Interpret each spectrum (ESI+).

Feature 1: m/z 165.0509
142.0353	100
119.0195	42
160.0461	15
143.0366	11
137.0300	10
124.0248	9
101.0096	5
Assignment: Probably not a sample metabolite as such: magnesium adduct ion, MgC6H9N2O2+. Elutes at 569 s.

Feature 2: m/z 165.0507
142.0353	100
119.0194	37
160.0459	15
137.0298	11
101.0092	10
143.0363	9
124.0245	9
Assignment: Probably not a sample metabolite as such: magnesium adduct ion, MgC6H9N2O2+. Elutes at 547 s.

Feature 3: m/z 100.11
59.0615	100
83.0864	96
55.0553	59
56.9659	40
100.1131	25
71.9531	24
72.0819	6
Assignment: Not annotated. Elutes at 566 s.

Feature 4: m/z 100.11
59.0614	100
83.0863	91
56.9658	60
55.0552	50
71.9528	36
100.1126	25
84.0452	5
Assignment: Unknown. Elutes at 551 s.

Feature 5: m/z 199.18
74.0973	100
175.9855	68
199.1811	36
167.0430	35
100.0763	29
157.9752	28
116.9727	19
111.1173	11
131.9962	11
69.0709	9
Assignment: Small ions: 111.1173 C8H15+, 74.0973 C4H12N+, 69.0709 C5H9+. Elutes at 562 s.

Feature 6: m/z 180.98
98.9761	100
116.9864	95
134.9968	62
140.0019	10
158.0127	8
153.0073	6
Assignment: Probably not a sample metabolite as such: calcium adduct ion, CaC4H3N3O3+. Elutes at 547 s.

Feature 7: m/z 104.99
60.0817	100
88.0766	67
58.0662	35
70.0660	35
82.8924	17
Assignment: Not annotated. Elutes at 549 s.

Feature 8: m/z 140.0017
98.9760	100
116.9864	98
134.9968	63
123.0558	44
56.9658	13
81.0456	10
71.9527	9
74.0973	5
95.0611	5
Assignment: Likely inorganic or metal-containing ion. Elutes at 575 s.

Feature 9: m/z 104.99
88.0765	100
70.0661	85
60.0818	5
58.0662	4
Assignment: Unknown. Elutes at 570 s.

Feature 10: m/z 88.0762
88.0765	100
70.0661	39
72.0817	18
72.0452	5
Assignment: Small ions: 72.0817 C4H10N+, 72.0452 C3H6NO+, 70.0661 C4H8N+. Possible markers: 70.0661 (proline immonium). Elutes at 565 s.

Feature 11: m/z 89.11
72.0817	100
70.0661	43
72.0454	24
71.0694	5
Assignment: Small ions: 72.0817 C4H10N+. Elutes at 580 s.

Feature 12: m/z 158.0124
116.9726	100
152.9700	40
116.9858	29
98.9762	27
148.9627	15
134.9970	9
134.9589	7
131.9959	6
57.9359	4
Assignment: Likely inorganic or metal-containing ion. Elutes at 538 s.

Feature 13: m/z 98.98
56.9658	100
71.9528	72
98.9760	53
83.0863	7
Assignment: Likely inorganic or metal-containing ion. Elutes at 553 s.

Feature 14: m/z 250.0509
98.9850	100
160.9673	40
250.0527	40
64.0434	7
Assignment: Likely inorganic or metal-containing ion. This scan alone may not settle the call. Elutes at 577 s.

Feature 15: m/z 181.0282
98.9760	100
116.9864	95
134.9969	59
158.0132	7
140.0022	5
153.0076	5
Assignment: Probably not a sample metabolite as such: calcium adduct ion, CaC9H10Na+. Elutes at 564 s.

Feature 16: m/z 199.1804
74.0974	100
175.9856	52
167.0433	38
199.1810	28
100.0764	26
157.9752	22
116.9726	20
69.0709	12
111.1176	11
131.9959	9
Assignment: Small ions: 111.1176 C8H15+, 74.0974 C4H12N+, 69.0709 C5H9+. Elutes at 573 s.

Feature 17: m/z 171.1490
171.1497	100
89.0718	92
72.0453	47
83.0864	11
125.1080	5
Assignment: Small ions: 125.1080 C7H13N2+, 89.0718 C3H9N2O+, 83.0864 C6H11+, 72.0453 C3H6NO+. Elutes at 557 s.

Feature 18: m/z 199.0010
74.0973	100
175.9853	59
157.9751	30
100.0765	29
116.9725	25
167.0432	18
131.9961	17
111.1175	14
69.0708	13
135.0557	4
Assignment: Likely metal adduct ion. Elutes at 560 s.

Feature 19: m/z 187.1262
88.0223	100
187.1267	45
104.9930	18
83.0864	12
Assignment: Small ions: 83.0864 C6H11+. Elutes at 541 s.

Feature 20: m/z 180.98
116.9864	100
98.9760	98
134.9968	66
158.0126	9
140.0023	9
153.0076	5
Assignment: Probably not a sample metabolite as such: calcium adduct ion, CaC4H3N3O3+. Elutes at 558 s.

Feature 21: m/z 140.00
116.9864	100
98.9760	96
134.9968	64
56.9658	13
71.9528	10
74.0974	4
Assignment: Likely inorganic or metal-containing ion. Elutes at 554 s.

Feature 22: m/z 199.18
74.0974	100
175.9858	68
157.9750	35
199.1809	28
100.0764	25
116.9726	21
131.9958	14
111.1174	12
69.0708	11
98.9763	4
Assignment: Small ions: 111.1174 C8H15+, 74.0974 C4H12N+, 69.0708 C5H9+. Elutes at 552 s.

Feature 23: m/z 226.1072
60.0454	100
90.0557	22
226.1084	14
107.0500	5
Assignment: Small ions: 107.0500 C7H7O+, 90.0557 C3H8NO2+, 60.0454 C2H6NO+. Elutes at 542 s.

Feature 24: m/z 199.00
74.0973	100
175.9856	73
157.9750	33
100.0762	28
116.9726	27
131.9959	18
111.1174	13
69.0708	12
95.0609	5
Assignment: Likely metal adduct ion. Elutes at 550 s.

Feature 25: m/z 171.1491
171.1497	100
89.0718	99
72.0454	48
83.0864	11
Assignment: Small ions: 89.0718 C3H9N2O+, 83.0864 C6H11+, 72.0454 C3H6NO+. Elutes at 567 s.

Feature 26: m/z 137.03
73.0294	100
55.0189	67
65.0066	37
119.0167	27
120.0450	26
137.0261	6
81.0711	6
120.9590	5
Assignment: Unassigned. Elutes at 544 s.

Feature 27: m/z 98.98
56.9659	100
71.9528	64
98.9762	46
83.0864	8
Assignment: Likely inorganic or metal-containing ion. Elutes at 574 s.

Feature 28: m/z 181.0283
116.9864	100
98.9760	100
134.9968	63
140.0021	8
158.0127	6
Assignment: Probably not a sample metabolite as such: calcium adduct ion, CaC9H10Na+. Elutes at 575 s.

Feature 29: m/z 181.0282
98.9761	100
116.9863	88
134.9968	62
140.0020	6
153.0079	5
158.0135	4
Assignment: Probably not a sample metabolite as such: calcium adduct ion, CaC9H10Na+. Elutes at 543 s.

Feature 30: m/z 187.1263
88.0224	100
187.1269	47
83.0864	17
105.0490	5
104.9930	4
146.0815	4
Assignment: Small ions: 83.0864 C6H11+. Elutes at 573 s.

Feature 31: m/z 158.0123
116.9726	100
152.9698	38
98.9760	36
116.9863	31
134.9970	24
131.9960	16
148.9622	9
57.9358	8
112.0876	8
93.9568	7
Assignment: Likely inorganic or metal-containing ion. Elutes at 548 s.

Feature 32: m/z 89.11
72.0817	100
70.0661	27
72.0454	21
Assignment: Small ions: 72.0817 C4H10N+. Elutes at 556 s.

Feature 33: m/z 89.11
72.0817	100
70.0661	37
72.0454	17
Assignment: Small ions: 72.0817 C4H10N+. Elutes at 567 s.

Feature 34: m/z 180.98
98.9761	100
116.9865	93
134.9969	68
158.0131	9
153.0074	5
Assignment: Probably not a sample metabolite as such: calcium adduct ion, CaC4H3N3O3+. Elutes at 537 s.

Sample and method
Organism or sample type: Geodermatophilaceae_bacterium
MS platform: Q Exactive
Preparation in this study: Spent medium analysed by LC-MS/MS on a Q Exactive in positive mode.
Sample metadata: method: Q Exactive, positive mode, LC-MS/MS; material: spent medium; treatment: bacterial isolate incubation in plant exudates; strain: URHB0062
Project: Avena isolates exudates uptake
Keywords: Avena, isolates, exudates, uptake
